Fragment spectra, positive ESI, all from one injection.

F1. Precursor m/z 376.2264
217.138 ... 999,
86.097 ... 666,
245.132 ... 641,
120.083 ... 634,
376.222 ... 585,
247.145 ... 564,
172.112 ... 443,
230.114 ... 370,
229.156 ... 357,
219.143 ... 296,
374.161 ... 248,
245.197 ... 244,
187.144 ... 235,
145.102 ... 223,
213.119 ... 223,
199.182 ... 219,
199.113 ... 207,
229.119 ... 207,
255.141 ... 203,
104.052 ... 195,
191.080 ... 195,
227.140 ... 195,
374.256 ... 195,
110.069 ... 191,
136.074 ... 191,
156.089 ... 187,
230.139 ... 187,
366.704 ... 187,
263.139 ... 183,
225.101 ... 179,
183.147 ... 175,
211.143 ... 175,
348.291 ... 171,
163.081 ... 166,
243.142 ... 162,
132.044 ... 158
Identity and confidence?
Candidate ion formulas, none certain: C17H34N3O4S+ (77% of fragment height). Fragments with one fitting formula: 172.112 C12H14N+, 145.102 C11H13+, 86.097 C5H12N+. Commonly read as 86.097 (leucine or isoleucine immonium), though other structures fit. Retention 3.5 min.

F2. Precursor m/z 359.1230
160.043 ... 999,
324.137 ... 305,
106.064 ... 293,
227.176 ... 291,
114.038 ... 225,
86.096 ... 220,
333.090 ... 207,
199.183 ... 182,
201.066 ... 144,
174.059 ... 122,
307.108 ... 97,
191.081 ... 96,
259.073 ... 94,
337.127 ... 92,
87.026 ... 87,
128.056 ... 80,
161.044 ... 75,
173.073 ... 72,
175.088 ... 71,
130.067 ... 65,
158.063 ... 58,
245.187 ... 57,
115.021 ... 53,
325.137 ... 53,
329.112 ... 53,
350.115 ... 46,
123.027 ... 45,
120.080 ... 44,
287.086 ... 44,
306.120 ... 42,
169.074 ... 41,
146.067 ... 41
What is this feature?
Fragments with one fitting formula: 106.064 C7H8N+, 86.096 C5H12N+. Commonly read as 86.096 (leucine or isoleucine immonium), though other structures fit. Retention 3.5 min.

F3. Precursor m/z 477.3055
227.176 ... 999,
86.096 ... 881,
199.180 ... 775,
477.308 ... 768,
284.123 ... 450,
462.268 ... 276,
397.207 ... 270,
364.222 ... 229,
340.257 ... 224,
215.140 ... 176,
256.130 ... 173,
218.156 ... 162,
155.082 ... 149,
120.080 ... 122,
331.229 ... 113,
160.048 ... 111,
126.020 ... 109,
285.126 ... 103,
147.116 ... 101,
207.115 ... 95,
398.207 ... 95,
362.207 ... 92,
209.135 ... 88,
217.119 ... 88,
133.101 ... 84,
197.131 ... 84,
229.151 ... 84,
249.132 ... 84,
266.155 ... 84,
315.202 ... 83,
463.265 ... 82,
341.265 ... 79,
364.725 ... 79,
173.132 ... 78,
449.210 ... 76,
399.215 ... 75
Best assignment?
Fragments with one fitting formula: 173.132 C13H17+, 155.082 C7H11N2O2+, 147.116 C11H15+, 133.101 C10H13+, 120.080 C8H10N+, 86.096 C5H12N+. Retention 3.5 min.

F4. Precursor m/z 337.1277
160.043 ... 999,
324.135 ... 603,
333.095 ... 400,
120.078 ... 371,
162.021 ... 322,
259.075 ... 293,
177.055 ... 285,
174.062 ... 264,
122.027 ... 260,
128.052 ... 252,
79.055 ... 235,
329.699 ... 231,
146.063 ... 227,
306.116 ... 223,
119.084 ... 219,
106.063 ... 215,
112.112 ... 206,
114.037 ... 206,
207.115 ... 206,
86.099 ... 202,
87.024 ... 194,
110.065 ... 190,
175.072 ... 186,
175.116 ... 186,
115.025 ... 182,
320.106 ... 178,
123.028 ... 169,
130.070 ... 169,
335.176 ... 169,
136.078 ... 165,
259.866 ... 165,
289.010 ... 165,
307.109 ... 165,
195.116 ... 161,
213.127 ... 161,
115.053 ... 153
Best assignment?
Fragments with one fitting formula: 115.053 C9H7+, 112.112 C7H14N+. Retention 3.5 min.

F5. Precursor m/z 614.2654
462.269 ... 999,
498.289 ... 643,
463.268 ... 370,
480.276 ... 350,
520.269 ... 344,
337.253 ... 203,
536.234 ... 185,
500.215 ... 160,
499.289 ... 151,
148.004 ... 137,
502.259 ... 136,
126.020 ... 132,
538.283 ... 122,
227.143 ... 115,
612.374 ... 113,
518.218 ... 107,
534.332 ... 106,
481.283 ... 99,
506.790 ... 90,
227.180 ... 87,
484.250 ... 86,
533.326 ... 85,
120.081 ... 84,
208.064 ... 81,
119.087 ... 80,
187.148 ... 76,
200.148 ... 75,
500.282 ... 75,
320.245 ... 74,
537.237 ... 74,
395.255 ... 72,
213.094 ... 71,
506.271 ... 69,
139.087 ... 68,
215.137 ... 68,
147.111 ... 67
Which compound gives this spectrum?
Candidate ion formulas, none certain: C33H39F3N3O3S+ (89% of fragment height). Fragments with one fitting formula: 139.087 C7H11N2O+, 120.081 C8H10N+. Retention 3.5 min.

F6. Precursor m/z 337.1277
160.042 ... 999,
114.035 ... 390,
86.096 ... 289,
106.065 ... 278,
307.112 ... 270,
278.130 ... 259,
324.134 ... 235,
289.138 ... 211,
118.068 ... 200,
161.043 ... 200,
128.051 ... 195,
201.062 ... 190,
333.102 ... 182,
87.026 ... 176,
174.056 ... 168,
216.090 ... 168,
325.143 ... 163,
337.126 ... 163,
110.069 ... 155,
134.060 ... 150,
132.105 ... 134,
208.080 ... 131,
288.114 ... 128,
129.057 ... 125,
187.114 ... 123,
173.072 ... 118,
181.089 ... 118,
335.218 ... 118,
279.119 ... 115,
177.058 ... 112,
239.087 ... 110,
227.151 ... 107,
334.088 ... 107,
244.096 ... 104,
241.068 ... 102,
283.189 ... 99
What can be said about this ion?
Fragments with one fitting formula: 106.065 C7H8N+, 86.096 C5H12N+. Commonly read as 86.096 (leucine or isoleucine immonium), though other structures fit. Retention 3.5 min.

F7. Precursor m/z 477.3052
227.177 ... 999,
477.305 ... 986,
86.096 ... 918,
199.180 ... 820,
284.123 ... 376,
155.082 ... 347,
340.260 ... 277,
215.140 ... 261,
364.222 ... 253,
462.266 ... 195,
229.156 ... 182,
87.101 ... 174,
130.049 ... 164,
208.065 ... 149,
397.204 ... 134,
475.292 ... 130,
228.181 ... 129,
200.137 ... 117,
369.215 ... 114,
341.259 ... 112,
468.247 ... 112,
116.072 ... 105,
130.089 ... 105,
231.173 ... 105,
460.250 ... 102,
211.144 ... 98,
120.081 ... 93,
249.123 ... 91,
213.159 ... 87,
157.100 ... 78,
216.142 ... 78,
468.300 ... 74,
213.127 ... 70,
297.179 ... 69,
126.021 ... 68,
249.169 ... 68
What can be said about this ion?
Ion C23H42N4NaO5+, likely [M+Na]+ of C23H42N4O5; structure open. Another ion of the same compound would help confirm this. (p = 0.88). Retention 3.5 min.
Assigned peaks: m/z 477.305 C23H42N4NaO5+ (precursor) | m/z 341.259 C22H33N2O+ | m/z 297.179 C13H26N2NaO4+ | m/z 249.123 C13H17N2O3+ | m/z 215.140 C13H20NaO+ | m/z 213.159 C11H21N2O2+ | m/z 213.127 C15H17O+ | m/z 211.144 C11H19N2O2+ | m/z 200.137 C7H19N3NaO2+ | m/z 199.180 C11H23N2O+ | m/z 157.100 C12H13+ | m/z 155.082 C7H11N2O2+ | m/z 130.049 C5H8NO3+ | m/z 120.081 C8H10N+ | m/z 86.096 C5H12N+

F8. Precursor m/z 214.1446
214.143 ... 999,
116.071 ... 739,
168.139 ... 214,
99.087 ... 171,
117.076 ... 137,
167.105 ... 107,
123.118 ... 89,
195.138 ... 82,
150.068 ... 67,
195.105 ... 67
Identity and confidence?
Ion C11H20NO3+, likely [M+H]+ of C11H19NO3; structure open. A better scan would help confirm this. (p = 0.91). Retention 3.5 min.
Assigned peaks: m/z 214.143 C11H20NO3+ (precursor) | m/z 168.139 C10H18NO+ | m/z 123.118 C9H15+ | m/z 116.071 C5H10NO2+
Ranked candidates for C11H19NO3 [M+H]+: 1-(4-methylpentanoyl)pyrrolidine-2-carboxylic acid, CC(C)CCC(=O)N1CCCC1C(=O)O (in silico) (0.09) | 1-hexanoylpyrrolidine-2-carboxylic acid, CCCCCC(=O)N1CCCC1C(=O)O (0.03) | something else (0.88)

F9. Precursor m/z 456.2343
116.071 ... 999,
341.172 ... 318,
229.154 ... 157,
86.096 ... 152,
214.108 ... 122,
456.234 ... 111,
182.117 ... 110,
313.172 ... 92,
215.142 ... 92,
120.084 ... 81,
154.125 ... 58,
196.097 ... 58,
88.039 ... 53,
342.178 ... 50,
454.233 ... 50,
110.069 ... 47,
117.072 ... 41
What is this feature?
Fragments with one fitting formula: 116.071 C5H10NO2+, 88.039 C3H6NO2+, 86.096 C5H12N+. Commonly read as 86.096 (leucine or isoleucine immonium), though other structures fit. Retention 3.5 min.

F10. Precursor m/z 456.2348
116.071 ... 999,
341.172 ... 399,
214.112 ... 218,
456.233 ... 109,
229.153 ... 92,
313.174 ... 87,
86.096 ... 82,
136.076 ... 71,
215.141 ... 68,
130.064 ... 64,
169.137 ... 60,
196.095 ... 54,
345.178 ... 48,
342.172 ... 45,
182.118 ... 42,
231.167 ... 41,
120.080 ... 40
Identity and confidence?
Fragments with one fitting formula: 136.076 C8H10NO+, 116.071 C5H10NO2+, 86.096 C5H12N+. Retention 3.6 min.

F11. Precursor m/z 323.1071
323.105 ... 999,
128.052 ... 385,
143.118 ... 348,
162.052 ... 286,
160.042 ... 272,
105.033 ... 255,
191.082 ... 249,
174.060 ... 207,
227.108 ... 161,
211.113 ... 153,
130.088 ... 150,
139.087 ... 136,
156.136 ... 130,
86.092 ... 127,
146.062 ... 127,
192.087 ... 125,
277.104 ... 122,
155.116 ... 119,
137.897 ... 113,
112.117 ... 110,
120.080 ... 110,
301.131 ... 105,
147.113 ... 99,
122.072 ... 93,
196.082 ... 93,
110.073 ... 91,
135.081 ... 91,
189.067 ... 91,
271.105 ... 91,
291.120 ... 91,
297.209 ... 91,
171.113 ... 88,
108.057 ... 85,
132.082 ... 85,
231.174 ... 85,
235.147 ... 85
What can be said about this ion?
Ion formula probably C15H19N2O4S+. A better scan would help confirm this. Retention 3.6 min.

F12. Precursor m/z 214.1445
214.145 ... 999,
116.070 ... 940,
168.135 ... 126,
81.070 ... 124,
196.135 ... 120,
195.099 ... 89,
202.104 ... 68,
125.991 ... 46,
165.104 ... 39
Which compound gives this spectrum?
Ion C11H20NO3+, likely [M+H]+ of C11H19NO3; structure open. A better scan would help confirm this. (p = 0.91). Retention 3.6 min.
Assigned peaks: m/z 214.145 C11H20NO3+ (precursor) | m/z 116.070 C5H10NO2+ | m/z 81.070 C6H9+

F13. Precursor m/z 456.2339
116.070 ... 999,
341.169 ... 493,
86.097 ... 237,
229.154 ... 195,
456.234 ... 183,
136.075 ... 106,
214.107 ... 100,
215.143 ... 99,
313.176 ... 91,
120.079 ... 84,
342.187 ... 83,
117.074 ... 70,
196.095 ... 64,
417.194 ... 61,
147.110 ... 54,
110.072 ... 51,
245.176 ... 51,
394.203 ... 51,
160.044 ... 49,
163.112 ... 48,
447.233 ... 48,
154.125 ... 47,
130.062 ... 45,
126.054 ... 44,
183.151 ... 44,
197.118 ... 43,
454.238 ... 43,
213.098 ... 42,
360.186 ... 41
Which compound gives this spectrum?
Candidate ion formulas, none certain: C21H34N3O8+ (79% of fragment height). Fragments with one fitting formula: 116.070 C5H10NO2+, 86.097 C5H12N+. Commonly read as 86.097 (leucine or isoleucine immonium), though other structures fit. Retention 3.6 min.

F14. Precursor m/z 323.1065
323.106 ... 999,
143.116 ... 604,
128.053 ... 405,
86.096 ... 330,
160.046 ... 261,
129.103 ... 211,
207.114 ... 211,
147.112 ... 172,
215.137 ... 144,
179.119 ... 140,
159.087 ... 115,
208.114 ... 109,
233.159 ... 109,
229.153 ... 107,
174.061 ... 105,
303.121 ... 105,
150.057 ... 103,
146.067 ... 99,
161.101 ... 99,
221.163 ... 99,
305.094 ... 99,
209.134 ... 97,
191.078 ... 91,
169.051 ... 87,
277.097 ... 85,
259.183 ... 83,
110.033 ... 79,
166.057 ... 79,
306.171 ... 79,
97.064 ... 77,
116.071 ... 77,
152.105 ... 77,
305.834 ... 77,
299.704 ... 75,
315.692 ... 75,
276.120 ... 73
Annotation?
Ion formula probably C15H19N2O4S+. A better scan would help confirm this. Retention 3.6 min.

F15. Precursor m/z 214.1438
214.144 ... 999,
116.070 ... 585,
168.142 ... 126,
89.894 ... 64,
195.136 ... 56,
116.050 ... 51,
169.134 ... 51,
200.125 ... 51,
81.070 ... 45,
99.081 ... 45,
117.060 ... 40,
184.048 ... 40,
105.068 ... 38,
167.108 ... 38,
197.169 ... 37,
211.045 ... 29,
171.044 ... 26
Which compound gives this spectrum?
Ion C11H20NO3+, likely [M+H]+ of C11H19NO3; structure open. Likely class: Carboxylic acids and derivatives. A better scan would help confirm this. (p = 0.93). Retention 3.6 min.
Assigned peaks: m/z 214.144 C11H20NO3+ (precursor) | m/z 116.070 C5H10NO2+ | m/z 116.050 C8H6N+ | m/z 99.081 C6H11O+ | m/z 81.070 C6H9+

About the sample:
Organism or sample type: Mus musculus
Mass spectrometer: maXis
Preparation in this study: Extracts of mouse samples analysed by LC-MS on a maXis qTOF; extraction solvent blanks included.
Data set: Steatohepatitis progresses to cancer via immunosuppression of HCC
Tags: HCC, NAFLD, NASH
MassIVE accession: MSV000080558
